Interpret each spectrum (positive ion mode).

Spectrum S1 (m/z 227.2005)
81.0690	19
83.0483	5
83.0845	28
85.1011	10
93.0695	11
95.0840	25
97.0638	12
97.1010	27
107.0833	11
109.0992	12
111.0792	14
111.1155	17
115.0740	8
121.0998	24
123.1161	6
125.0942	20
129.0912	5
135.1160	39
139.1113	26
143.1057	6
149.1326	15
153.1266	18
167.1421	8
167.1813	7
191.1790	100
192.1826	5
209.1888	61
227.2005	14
[M+H]+ of C14H26O2; a weak lead is delta-Tetradecalactone, CCCCCCCCCC1CCCC(=O)O1 or something close to it. Confidence 0.51. tR 252 s.
Assigned peaks: m/z 81.0690 C6H9+; m/z 83.0483 C5H7O+; m/z 83.0845 C6H11+; m/z 85.1011 C6H13+; m/z 93.0695 C7H9+; m/z 97.0638 C6H9O+; m/z 97.1010 C7H13+; m/z 111.0792 C7H11O+; m/z 111.1155 C8H15+; m/z 115.0740 C6H11O2+; m/z 121.0998 C9H13+; m/z 123.1161 C9H15+; m/z 129.0912 C7H13O2+; m/z 139.1113 C9H15O+; m/z 143.1057 C8H15O2+; m/z 149.1326 C11H17+; m/z 153.1266 C10H17O+; m/z 167.1421 C11H19O+; m/z 191.1790 C14H23+; m/z 209.1888 C14H25O+; m/z 227.2005 C14H27O2+ precursor
Structure candidates for C14H26O2 [M+H]+, most likely first: delta-Tetradecalactone, CCCCCCCCCC1CCCC(=O)O1 0.36; gamma-Tetradecalactone, CCCCCCCCCCC1CCC(=O)O1 0.07; 8-heptyloxocan-2-one, CCCCCCCC1CCCCCC(=O)O1 0.04; not listed 0.53

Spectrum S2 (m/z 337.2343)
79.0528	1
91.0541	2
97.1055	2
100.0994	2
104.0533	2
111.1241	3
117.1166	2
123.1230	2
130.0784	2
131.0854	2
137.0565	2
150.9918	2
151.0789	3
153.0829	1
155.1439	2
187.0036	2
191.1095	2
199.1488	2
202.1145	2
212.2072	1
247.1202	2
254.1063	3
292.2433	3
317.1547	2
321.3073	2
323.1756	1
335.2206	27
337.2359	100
By mass alone: 131.0854 C10H11+, 91.0541 C7H7+. No formula scored well. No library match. tR 261 s.

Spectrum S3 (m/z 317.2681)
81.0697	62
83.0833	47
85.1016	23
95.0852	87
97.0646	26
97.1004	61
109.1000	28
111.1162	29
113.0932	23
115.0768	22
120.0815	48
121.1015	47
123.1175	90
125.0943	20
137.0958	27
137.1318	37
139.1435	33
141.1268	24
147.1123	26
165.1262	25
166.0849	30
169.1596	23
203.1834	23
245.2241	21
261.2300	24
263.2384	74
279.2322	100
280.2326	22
By mass alone: 141.1268 C9H17O+, 111.1162 C8H15+, 97.1004 C7H13+, 97.0646 C6H9O+, 95.0852 C7H11+, 81.0697 C6H9+. No formula scored well. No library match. tR 251 s.

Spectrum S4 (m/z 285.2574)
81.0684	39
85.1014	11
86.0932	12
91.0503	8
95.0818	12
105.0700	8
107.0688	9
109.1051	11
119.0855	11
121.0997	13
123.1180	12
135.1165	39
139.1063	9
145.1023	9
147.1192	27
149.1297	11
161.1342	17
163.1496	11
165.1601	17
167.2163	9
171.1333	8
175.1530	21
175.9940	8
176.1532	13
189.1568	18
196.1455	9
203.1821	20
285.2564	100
Ion formula probably C21H33+. tR 259 s.

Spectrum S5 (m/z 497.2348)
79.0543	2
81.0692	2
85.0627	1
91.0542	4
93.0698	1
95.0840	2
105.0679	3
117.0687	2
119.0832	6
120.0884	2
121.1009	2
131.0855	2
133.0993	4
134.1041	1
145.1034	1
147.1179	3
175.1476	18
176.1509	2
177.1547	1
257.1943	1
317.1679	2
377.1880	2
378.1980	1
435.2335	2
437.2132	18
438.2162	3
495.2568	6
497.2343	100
Ion formula probably C23H38NaO10+. Confidence 0.68. tR 253 s.
Assigned peaks: m/z 79.0543 C6H7+; m/z 81.0692 C6H9+; m/z 91.0542 C7H7+; m/z 93.0698 C7H9+; m/z 117.0687 C9H9+; m/z 121.1009 C9H13+; m/z 131.0855 C10H11+; m/z 175.1476 C13H19+; m/z 435.2335 C22H36NaO7+; m/z 437.2132 C21H34NaO8+; m/z 497.2343 C23H38NaO10+ precursor

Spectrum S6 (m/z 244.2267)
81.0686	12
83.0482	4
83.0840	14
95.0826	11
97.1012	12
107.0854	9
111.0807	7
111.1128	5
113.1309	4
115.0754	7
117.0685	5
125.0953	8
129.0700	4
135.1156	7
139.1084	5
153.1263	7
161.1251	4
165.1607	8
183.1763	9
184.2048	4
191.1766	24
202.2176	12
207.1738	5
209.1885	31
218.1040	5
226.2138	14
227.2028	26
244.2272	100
Composition C14H30NO2+; not identified further. tR 252 s.

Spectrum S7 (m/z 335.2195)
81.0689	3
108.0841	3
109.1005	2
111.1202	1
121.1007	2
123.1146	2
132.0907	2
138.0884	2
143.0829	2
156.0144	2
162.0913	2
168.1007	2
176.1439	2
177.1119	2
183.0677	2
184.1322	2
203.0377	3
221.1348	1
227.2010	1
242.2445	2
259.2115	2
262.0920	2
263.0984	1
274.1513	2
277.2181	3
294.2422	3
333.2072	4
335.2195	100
Composition C18H32NaO4+; not identified further. Another ion of the same compound would help confirm this. tR 246 s.

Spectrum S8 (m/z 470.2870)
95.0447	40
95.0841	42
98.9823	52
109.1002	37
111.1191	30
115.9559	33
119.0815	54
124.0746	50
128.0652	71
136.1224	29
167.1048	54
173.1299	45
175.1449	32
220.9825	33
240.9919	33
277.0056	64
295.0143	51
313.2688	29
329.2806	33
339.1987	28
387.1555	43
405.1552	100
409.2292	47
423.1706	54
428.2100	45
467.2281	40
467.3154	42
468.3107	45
By mass alone: 119.0815 C4H11N2O2+, 109.1002 C8H13+. No formula scored well. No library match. tR 258 s.

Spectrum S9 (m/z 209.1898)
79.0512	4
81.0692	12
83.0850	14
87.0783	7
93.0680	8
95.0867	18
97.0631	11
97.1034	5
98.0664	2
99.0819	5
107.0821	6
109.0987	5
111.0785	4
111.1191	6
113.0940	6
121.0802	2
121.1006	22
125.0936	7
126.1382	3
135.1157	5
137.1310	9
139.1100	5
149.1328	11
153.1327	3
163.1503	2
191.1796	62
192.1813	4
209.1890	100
Composition C14H25O+; not identified further. This scan alone may not settle the call. Confidence 0.98. tR 251 s.
Assigned peaks: m/z 81.0692 C6H9+; m/z 83.0850 C6H11+; m/z 121.1006 C9H13+; m/z 135.1157 C10H15+; m/z 137.1310 C10H17+; m/z 149.1328 C11H17+; m/z 191.1796 C14H23+; m/z 209.1890 C14H25O+ precursor

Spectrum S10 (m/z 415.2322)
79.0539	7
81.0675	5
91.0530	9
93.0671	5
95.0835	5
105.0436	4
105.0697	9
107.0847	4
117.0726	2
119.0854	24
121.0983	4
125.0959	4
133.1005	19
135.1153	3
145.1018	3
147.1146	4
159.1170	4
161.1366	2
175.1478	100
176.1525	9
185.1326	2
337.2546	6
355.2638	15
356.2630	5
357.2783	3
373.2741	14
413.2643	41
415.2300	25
Likely formula C21H34O8 ([M+H]+, ion C21H35O8+). This scan alone may not settle the call. Confidence 0.72. tR 254 s.
Assigned peaks: m/z 79.0539 C6H7+; m/z 91.0530 C7H7+; m/z 105.0697 C8H9+; m/z 107.0847 C8H11+; m/z 119.0854 C9H11+; m/z 133.1005 C10H13+; m/z 175.1478 C13H19+; m/z 415.2300 C21H35O8+ precursor

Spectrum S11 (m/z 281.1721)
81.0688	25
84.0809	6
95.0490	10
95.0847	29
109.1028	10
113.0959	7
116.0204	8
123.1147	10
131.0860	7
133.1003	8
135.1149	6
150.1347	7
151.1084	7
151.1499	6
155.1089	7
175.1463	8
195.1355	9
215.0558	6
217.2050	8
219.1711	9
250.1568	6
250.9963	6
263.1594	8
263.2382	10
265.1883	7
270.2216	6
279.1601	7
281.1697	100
Mass differences fit H2O to 263.1594, C6H10O4 to 135.1149. By mass alone: 133.1003 C10H13+, 113.0959 C7H13O+, 95.0847 C7H11+, 84.0809 C5H10N+. Possible markers: 84.0809 (lysine or pipecolate immonium). No formula scored well. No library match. tR 225 s.

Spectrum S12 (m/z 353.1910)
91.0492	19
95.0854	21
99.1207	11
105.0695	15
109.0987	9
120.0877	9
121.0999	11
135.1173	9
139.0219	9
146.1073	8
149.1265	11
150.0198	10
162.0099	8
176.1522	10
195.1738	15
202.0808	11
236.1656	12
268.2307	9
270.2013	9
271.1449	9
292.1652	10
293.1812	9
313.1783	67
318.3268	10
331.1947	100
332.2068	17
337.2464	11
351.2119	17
By mass alone: 105.0695 C8H9+, 95.0854 C7H11+. No formula scored well. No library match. tR 258 s.

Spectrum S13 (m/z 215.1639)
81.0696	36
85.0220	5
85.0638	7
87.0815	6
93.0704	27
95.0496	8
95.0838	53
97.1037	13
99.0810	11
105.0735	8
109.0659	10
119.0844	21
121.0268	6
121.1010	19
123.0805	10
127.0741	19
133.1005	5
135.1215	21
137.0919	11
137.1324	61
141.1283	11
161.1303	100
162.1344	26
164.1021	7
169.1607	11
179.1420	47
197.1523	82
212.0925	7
Composition C12H23O3+; not identified further. Another ion of the same compound would help confirm this. Confidence 0.98. tR 241 s.
Assigned peaks: m/z 81.0696 C6H9+; m/z 85.0638 C5H9O+; m/z 93.0704 C7H9+; m/z 95.0496 C6H7O+; m/z 119.0844 C9H11+; m/z 121.1010 C9H13+; m/z 127.0741 C7H11O2+; m/z 133.1005 C10H13+; m/z 137.1324 C10H17+; m/z 179.1420 C12H19O+; m/z 197.1523 C12H21O2+

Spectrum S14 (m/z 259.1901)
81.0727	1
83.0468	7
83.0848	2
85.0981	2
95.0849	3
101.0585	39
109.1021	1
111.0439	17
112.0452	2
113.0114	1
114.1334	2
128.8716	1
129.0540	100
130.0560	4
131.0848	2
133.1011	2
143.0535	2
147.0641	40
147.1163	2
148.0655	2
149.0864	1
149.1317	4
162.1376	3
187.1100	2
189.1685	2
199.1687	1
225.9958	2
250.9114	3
[M+H]+ of C14H26O4, probably dibutyladipate, CCCCOC(=O)CCCCC(=O)OCCCC. Confidence 0.74. tR 264 s.
Assigned peaks: m/z 101.0585 C5H9O2+; m/z 111.0439 C6H7O2+; m/z 129.0540 C6H9O3+; m/z 147.0641 C6H11O4+
Structure candidates for C14H26O4 [M+H]+, most likely first: dibutyladipate, CCCCOC(=O)CCCCC(=O)OCCCC 0.74; Diisobutyl adipate, CC(C)COC(=O)CCCCC(=O)OCC(C)C 0.06; not listed 0.20

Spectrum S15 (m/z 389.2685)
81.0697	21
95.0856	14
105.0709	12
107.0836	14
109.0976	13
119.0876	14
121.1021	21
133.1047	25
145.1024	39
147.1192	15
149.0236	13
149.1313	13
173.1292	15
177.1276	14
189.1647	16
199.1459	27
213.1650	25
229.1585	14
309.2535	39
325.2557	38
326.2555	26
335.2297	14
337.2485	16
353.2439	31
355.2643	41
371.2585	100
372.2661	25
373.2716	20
Likely formula C24H36O4 ([M+H]+, ion C24H37O4+). tR 248 s.

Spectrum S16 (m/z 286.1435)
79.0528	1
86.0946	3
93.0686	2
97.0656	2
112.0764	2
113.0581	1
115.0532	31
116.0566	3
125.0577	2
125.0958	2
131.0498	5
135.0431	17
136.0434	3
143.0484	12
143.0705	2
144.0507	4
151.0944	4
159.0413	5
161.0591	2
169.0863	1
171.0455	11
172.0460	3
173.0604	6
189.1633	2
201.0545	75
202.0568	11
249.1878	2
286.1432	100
Composition C17H20NO3+; not identified further. This scan alone may not settle the call. Confidence 0.98. tR 231 s.
Assigned peaks: m/z 115.0532 C9H7+; m/z 135.0431 C8H7O2+; m/z 143.0484 C10H7O+; m/z 201.0545 C12H9O3+; m/z 286.1432 C17H20NO3+ precursor

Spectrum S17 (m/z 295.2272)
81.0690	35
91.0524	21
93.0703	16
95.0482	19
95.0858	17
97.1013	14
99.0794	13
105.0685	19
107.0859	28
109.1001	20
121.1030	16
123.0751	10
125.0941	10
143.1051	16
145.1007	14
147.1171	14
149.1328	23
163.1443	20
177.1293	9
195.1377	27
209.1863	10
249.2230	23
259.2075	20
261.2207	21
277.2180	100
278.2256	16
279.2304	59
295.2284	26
Composition C18H31O3+; not identified further. tR 246 s.

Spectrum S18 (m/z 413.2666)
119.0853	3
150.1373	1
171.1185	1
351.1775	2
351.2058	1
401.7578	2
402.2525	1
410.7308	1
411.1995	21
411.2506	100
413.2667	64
Composition C24H38NaO4+; not identified further. tR 237 s.

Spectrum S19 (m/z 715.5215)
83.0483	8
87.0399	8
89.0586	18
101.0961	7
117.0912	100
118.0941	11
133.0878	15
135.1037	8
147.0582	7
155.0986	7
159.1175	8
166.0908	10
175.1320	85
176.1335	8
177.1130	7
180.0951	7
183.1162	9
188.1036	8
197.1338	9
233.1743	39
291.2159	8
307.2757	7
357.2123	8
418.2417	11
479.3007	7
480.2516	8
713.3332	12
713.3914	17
[M+H]+ of C36H74O13; a weak lead is PPG (12), CC(O)COC(C)COC(C)COC(C)COC(C)COC(C)COC(C)COC(C)COC(C)COC(C)COC(C)COC(C)CO or something close to it. Confidence 0.58. tR 262 s.
Assigned peaks: m/z 83.0483 C5H7O+; m/z 89.0586 C4H9O2+; m/z 101.0961 C6H13O+; m/z 117.0912 C6H13O2+; m/z 175.1320 C9H19O3+; m/z 183.1162 C14H15+; m/z 233.1743 C12H25O4+; m/z 291.2159 C15H31O5+
Structure candidates for C36H74O13 [M+H]+, most likely first: PPG (12), CC(O)COC(C)COC(C)COC(C)COC(C)COC(C)COC(C)COC(C)COC(C)COC(C)COC(C)COC(C)CO 0.45; not listed 0.55

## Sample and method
Sample origin: Homo sapiens
MS platform: maXis
Sample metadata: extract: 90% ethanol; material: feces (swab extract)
Dataset: AMG 500 09202016
Repository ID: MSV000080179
